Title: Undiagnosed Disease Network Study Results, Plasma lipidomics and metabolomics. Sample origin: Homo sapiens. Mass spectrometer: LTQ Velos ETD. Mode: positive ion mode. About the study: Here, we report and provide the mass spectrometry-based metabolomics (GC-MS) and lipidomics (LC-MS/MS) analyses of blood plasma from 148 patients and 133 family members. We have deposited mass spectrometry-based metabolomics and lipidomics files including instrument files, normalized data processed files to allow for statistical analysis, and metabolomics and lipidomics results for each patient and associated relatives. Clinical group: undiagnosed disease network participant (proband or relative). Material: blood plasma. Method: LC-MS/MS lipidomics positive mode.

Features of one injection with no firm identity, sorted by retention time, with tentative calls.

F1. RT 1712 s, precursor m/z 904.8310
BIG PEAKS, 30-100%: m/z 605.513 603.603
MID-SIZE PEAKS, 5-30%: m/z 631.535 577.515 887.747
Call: C57H110NO6+; most likely C57H106O6 as [M+NH4]+. No structure assigned. This scan alone may not settle the call.
Assigned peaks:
- 605.513 C38H69O5+

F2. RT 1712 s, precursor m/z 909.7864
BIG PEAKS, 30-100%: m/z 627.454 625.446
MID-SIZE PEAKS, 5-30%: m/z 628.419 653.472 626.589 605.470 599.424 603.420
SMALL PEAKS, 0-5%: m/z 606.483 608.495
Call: The ion is C57H106NaO6+. This scan alone may not settle the call.

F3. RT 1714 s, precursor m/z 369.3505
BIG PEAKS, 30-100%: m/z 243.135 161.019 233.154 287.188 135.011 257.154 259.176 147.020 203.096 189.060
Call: The ion is C27H45+. This scan alone may not settle the call. Much of the strong signal is not assigned to this ion.
